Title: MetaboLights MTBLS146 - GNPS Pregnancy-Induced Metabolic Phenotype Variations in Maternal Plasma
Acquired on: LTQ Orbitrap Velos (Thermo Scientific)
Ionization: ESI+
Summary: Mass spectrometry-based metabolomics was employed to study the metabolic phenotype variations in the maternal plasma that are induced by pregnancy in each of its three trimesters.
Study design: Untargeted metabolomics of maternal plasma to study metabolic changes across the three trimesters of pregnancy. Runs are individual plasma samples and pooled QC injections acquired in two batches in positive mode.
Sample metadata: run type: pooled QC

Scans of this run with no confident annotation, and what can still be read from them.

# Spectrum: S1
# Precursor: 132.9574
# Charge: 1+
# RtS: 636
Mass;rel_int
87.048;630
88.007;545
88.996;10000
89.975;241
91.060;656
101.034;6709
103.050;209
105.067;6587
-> Likely inorganic or metal-containing ion. This scan alone may not settle the call. Estimated probability 0.68.

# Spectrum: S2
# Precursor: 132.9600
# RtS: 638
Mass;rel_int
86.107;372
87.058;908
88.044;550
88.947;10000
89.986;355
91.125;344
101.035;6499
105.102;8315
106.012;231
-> Likely inorganic or metal-containing ion. This scan alone may not settle the call. Estimated probability 0.78.

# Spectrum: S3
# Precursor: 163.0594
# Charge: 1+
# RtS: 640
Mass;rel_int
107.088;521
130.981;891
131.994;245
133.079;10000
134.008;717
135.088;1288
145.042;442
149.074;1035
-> Tentative composition C6H11O5+. This scan alone may not settle the call. Some main peaks are unassigned, so the spectrum may be mixed.

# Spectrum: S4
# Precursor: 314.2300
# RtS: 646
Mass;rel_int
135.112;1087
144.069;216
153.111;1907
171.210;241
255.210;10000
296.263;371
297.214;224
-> Tentative composition C17H32NO4+. This scan alone may not settle the call. Some main peaks are unassigned, so the spectrum may be mixed.

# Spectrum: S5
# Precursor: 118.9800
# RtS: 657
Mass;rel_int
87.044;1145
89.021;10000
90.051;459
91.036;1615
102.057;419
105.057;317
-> Likely inorganic or metal-containing ion. This scan alone may not settle the call. Estimated probability 0.78.

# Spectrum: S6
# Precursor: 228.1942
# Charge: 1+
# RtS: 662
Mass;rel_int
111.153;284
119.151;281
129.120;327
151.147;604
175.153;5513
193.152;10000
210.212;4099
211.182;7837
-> Tentative composition C13H26NO2+. This scan alone may not settle the call. Some main peaks are unassigned, so the spectrum may be mixed.

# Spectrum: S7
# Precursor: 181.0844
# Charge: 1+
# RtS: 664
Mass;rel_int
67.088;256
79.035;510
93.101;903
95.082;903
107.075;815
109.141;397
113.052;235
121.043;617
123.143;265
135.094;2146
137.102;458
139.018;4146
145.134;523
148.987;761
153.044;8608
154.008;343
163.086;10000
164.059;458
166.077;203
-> Tentative composition C10H13O3+. This scan alone may not settle the call. Some main peaks are unassigned, so the spectrum may be mixed.

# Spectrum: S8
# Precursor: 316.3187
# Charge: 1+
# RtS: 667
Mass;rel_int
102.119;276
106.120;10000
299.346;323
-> Tentative composition C19H42NO2+. This scan alone may not settle the call. Some main peaks are unassigned, so the spectrum may be mixed.

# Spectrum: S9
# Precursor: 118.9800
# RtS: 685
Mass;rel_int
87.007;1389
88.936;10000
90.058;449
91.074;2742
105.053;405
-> Likely inorganic or metal-containing ion. This scan alone may not settle the call. Estimated probability 0.78.

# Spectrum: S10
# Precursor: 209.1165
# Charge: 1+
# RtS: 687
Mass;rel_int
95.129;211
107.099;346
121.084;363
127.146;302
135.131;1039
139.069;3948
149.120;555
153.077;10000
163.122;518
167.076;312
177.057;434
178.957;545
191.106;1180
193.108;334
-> The ion is C12H17O3+. This scan alone may not settle the call. Some main peaks are unassigned, so the spectrum may be mixed.

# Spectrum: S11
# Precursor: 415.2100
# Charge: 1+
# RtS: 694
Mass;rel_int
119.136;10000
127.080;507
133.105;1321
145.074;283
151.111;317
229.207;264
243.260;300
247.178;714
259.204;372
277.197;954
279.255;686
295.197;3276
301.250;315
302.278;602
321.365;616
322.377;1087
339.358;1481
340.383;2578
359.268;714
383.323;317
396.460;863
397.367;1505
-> Tentative composition C24H31O6+. This scan alone may not settle the call. Some main peaks are unassigned, so the spectrum may be mixed.

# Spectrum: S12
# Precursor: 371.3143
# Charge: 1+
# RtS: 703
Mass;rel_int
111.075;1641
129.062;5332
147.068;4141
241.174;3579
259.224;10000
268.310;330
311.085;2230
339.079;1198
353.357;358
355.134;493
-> Tentative composition C22H43O4+. This scan alone may not settle the call. Some main peaks are unassigned, so the spectrum may be mixed.

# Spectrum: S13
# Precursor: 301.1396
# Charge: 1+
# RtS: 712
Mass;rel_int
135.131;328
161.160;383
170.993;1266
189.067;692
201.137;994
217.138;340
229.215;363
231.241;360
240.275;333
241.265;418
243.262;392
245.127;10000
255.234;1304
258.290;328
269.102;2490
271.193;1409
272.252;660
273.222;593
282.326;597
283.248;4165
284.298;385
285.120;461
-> Tentative composition C16H22NaO4+. Another ion of the same compound would help confirm this. Some main peaks are unassigned, so the spectrum may be mixed.

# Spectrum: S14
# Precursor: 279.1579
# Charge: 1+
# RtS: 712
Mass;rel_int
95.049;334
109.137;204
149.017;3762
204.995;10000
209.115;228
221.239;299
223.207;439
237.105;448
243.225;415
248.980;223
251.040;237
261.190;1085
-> Tentative composition C16H23O4+. This scan alone may not settle the call. Some main peaks are unassigned, so the spectrum may be mixed.

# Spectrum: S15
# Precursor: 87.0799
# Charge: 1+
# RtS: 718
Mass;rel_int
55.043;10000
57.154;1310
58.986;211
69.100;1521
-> Tentative composition C5H11O+. Some main peaks are unassigned, so the spectrum may be mixed.

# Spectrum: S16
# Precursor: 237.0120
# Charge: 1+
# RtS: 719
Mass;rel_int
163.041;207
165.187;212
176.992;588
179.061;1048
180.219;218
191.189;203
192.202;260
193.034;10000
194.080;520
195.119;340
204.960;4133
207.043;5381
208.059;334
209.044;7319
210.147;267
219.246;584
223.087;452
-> Likely inorganic or metal-containing ion. This scan alone may not settle the call. Estimated probability 0.62.

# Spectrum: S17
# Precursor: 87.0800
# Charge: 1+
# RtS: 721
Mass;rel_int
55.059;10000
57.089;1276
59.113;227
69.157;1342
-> The ion is C5H11O+. This scan alone may not settle the call. Some main peaks are unassigned, so the spectrum may be mixed.

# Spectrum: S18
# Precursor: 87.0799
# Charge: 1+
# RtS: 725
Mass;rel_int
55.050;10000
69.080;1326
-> Tentative composition C5H11O+. This scan alone may not settle the call. Some main peaks are unassigned, so the spectrum may be mixed.

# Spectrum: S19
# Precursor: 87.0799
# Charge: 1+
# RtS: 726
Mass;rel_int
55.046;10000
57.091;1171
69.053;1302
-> Tentative composition C5H11O+. This scan alone may not settle the call. Some main peaks are unassigned, so the spectrum may be mixed.

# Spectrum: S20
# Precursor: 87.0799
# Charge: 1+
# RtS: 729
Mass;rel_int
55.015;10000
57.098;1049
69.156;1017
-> The ion is C5H11O+. This scan alone may not settle the call. Some main peaks are unassigned, so the spectrum may be mixed.

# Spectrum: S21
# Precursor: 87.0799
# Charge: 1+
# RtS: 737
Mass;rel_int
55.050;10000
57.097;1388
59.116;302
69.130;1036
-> Tentative composition C5H11O+. This scan alone may not settle the call. Some main peaks are unassigned, so the spectrum may be mixed.

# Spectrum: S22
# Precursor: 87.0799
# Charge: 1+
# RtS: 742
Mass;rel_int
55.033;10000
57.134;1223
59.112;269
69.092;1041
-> Tentative composition C5H11O+. This scan alone may not settle the call. Some main peaks are unassigned, so the spectrum may be mixed.
